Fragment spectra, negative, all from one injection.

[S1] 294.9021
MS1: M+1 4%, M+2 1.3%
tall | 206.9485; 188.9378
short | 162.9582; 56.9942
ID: Likely inorganic or metal-containing ion. Confidence 0.80. Retention time: 0.8 min. CE 35.

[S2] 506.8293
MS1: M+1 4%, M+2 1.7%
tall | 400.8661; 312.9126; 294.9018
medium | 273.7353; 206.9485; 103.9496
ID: Likely inorganic or metal-containing ion. Confidence 0.80. Retention time: 0.4 min. CE 35.

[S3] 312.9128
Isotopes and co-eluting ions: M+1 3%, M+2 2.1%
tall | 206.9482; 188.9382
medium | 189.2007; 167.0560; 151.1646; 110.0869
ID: Likely inorganic or metal-containing ion. Confidence 0.80. Retention time: 0.8 min. CE 35.

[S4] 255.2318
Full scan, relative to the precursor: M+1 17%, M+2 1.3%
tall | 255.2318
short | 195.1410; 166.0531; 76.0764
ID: Tentative composition C16H31O2-. Retention time: 1.3 min. CE 35.

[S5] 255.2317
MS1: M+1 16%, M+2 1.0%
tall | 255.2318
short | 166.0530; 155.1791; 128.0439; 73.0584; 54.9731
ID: Tentative composition C16H31O2-. Retention time: 0.1 min. CE 35.

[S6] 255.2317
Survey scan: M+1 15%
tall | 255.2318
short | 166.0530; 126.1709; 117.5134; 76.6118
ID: Ion formula C16H31O2-; adduct and structure open. This scan alone may not settle the call. Retention time: 0.5 min. CE 35.

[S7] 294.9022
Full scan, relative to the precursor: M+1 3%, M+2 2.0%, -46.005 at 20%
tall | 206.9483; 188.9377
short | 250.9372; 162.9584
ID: Likely inorganic or metal-containing ion. Confidence 0.80. Retention time: 1.2 min. CE 35.

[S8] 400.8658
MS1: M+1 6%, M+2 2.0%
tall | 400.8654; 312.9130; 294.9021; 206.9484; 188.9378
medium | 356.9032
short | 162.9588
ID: Likely inorganic or metal-containing ion. Confidence 0.80. Retention time: 0.3 min. CE 35.

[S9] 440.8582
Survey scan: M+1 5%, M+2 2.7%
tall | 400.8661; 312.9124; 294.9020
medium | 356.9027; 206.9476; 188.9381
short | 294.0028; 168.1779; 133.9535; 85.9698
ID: Likely inorganic or metal-containing ion. Confidence 0.80. Retention time: 0.6 min. CE 35.

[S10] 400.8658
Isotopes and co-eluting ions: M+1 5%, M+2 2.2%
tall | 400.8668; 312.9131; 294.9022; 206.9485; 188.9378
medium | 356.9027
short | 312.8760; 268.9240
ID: Likely inorganic or metal-containing ion. Confidence 0.80. Retention time: 0.7 min. CE 35.

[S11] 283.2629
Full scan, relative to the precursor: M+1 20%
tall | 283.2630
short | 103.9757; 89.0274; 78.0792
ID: Ion formula C18H35O2-; adduct and structure open. Retention time: 0.3 min. CE 35.

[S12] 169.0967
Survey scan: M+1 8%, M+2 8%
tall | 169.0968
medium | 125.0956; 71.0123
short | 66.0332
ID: Tentative composition C8H13N2O2-. The call may need more than this one scan. Retention time: 1.4 min. CE 35.

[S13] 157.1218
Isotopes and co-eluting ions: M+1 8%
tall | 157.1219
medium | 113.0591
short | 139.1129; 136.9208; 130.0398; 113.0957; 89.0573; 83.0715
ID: Neutral losses: H2O to 139.1129. By mass alone: 139.1129 C9H15O-. No confident formula. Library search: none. Retention time: 0.6 min. CE 35.

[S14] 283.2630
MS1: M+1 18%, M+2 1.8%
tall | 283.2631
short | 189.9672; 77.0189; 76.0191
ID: Ion formula C18H35O2-; adduct and structure open. Retention time: 1.1 min. CE 35.

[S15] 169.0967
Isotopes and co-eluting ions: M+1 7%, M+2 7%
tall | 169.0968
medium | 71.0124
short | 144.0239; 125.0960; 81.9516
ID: Tentative composition C8H13N2O2-. The call may need more than this one scan. Retention time: 0.6 min. CE 35.

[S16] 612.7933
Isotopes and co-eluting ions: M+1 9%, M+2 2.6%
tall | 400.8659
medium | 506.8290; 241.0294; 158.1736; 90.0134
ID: Likely inorganic or metal-containing ion. Confidence 0.65. Retention time: 0.4 min. CE 35.

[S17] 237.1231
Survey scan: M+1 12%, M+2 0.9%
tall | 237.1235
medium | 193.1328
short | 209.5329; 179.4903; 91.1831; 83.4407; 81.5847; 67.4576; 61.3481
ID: Tentative composition C12H17N2O3-. This scan alone may not settle the call. Retention time: 0.2 min. CE 35.

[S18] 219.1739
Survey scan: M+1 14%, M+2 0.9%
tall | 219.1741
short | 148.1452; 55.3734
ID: Ion formula C15H23O-; adduct and structure open. This scan alone may not settle the call. Retention time: 0.2 min. CE 35.

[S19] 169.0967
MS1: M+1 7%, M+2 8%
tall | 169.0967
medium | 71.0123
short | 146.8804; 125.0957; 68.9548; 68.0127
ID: Ion formula C8H13N2O2-; adduct and structure open. This scan alone may not settle the call. Retention time: 0.2 min. CE 35.

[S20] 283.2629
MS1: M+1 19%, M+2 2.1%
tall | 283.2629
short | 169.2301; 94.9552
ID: Ion formula C18H35O2-; adduct and structure open. This scan alone may not settle the call. Retention time: 0.7 min. CE 35.

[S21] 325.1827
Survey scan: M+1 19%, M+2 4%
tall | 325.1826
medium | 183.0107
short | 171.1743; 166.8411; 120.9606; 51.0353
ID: Tentative composition C18H29O3S-. Retention time: 0.4 min. CE 35.

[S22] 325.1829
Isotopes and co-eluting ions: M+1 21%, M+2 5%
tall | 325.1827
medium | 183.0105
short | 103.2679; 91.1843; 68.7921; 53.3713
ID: Tentative composition C18H29O3S-. This scan alone may not settle the call. Retention time: 1.2 min. CE 35.

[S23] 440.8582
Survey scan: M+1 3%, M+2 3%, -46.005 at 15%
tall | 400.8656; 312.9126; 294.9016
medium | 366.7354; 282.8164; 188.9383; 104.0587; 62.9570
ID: Likely inorganic or metal-containing ion. Confidence 0.80. Retention time: 1.1 min. CE 35.

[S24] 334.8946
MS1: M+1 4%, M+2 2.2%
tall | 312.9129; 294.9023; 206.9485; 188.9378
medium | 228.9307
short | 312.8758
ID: Likely inorganic or metal-containing ion. Confidence 0.80. Retention time: 0.3 min. CE 35.

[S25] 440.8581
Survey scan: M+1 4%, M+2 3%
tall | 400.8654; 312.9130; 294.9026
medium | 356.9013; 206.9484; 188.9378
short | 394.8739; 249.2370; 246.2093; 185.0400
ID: Likely inorganic or metal-containing ion. Confidence 0.80. Retention time: 0.2 min. CE 35.

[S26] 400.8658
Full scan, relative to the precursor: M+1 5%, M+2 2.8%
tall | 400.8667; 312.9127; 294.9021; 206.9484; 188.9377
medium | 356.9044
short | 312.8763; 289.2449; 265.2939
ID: Likely inorganic or metal-containing ion. Confidence 0.80. Retention time: 1.1 min. CE 35.

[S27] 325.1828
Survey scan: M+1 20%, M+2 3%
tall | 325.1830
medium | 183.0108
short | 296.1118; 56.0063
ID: Tentative composition C18H29O3S-. Retention time: 0.8 min. CE 35.

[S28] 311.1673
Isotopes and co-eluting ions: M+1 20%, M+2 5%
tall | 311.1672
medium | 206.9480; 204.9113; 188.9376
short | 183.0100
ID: Ion C17H27O3S-, likely [M-H]- of C17H28O3S; structure open. Retention time: 1.2 min. CE 35.

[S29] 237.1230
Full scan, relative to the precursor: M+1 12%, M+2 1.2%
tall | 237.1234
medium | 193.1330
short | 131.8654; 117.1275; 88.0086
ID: Ion formula C12H17N2O3-; adduct and structure open. This scan alone may not settle the call. Retention time: 1.0 min. CE 35.

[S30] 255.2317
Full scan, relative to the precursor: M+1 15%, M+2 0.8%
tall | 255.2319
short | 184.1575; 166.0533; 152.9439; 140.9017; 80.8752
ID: Tentative composition C16H31O2-. Retention time: 0.9 min. CE 35.

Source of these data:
Species: Mus musculus
Mass spectrometer: Thermo Q Exactive Orbitrap
Preparation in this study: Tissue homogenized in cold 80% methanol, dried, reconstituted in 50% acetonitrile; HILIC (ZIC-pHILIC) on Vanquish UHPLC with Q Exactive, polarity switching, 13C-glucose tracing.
Sample metadata: material: placenta; method: HILIC, polarity switching, 13C-glucose tracing; genotype: Akita (diabetic dam); chromatography: HILIC; SeQuant ZIC-HILIC (150 x 2.1mm,5um)
Study: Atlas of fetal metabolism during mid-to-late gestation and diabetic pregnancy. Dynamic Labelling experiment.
